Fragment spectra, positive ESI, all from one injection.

{"title": "S1", "selected_ion_mz": 387.1813, "peak_mz": [107.0486, 135.0805, 136.0865, 136.9367, 145.0629, 149.0258, 150.0540, 173.0966, 209.1210, 219.1026], "intensity": [24, 100, 10, 10, 16, 11, 9, 22, 22, 10], "annotation": ["C7H7O+", "C9H11O+", "", "", "", "", "", "C12H13O+", "", "C13H15O3+ (C9H12O3 lost)"]}
-> Ion formula probably C22H27O6+. Confidence 0.54. Retention time: 5.1 min.
Chance of each structure for C22H26O6 [M+H]+: CC(C)(c1ccc(OCC(O)COC=O)cc1)c1ccc(OCC2CO2)cc1 0.38 | other 0.62

{"title": "S2", "selected_ion_mz": 758.5693, "peak_mz": [146.9821, 164.9255, 166.0660, 184.0736, 185.0761, 373.1459, 460.1089, 470.2787, 755.3472, 758.5654], "intensity": [11, 8, 10, 100, 14, 9, 8, 8, 10, 13], "annotation": ["", "", "C12H8N+", "", "", "", "", "", "", "precursor"]}
-> C42H81NO8P+; most likely C42H80NO8P as [M+H]+. No structure assigned. Class: Glycerophospholipids. Confidence 0.81. Retention time: 6.6 min.

{"title": "S3", "selected_ion_mz": 717.5861, "peak_mz": [139.1132, 164.9284, 184.0733, 204.0904, 322.2453, 349.1646, 393.2614, 420.2892, 577.5198, 578.5162], "intensity": [11, 15, 100, 10, 11, 9, 17, 9, 48, 17], "annotation": ["", "", "", "", "", "", "", "C21H43NO5P+", "", ""]}
-> Tentatively the lipid SM 35:1;O2 (C40H81N2O6P, [M+H]+). A better scan would help confirm this. Confidence 0.66. Retention time: 7.7 min.

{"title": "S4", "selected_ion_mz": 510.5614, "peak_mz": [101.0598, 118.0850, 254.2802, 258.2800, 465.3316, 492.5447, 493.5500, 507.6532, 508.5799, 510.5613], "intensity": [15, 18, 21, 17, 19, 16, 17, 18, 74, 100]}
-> Ion formula probably C34H72NO+. A better scan would help confirm this. Some main peaks are unassigned, so the spectrum may be mixed. Retention time: 9.0 min.

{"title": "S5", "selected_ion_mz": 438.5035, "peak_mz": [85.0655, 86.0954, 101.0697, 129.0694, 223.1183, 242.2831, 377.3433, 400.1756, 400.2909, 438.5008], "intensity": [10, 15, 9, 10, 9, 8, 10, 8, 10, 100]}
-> Ion formula probably C30H64N+. Retention time: 9.0 min.

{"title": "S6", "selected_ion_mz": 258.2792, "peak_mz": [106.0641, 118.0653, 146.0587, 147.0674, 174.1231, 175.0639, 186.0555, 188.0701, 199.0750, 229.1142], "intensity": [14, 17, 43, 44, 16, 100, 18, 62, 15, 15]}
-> Ion formula probably C16H36NO+. Some main peaks are unassigned, so the spectrum may be mixed. Retention time: 12.1 min.

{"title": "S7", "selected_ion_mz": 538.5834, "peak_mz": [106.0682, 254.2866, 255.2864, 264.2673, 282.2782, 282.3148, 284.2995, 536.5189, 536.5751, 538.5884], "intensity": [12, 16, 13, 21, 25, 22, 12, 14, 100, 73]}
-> No confident match or formula. Retention time: 12.4 min.

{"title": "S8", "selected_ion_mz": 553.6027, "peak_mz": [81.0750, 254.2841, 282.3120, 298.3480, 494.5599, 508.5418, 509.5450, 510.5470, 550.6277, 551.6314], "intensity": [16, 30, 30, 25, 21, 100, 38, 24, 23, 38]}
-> Neutral losses: C2H7N to 508.5418. Retention time: 12.6 min.

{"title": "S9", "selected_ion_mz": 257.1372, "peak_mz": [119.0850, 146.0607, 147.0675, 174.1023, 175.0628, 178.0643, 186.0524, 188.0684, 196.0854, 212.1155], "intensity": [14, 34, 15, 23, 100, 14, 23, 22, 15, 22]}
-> Neutral losses: CH3NO to 212.1155. By mass alone: 119.0850 C9H11+. Retention time: 12.8 min.

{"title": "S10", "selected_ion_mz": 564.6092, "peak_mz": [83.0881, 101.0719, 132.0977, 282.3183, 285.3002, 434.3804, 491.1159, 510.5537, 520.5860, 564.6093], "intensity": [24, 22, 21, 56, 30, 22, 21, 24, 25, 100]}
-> By mass alone: 101.0719 C4H9N2O+. Retention time: 13.0 min.

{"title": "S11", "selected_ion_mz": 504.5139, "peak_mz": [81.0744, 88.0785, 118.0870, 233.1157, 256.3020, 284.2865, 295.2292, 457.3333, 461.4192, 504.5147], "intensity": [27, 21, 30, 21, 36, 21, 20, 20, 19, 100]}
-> Ion formula probably C32H67NNaO+. Another ion of the same compound would help confirm this. Retention time: 13.1 min.

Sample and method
Mass spectrometer: maXis
Study design: Pseudomonas aeruginosa strains were grown as cultures with or without bicarbonate, and the agar medium was sampled at positions through its depth and width (3D sectioning) for metabolomics. The design compares several strains (PAO1, PA14, and two cystic fibrosis isolates) with and without bicarbonate, along with medium controls.
Run type: blank
Study: Bicarbonate and Pseudomonas 3D
Tags: 3D Microbial culture
